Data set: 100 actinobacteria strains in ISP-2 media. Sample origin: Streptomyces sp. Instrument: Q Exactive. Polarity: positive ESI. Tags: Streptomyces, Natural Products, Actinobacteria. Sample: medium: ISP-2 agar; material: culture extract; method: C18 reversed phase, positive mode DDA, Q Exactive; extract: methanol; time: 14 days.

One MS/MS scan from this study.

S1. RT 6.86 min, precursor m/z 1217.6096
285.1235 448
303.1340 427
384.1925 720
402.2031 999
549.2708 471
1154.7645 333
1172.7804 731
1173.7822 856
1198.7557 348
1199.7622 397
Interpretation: Formula: undetermined. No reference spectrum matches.
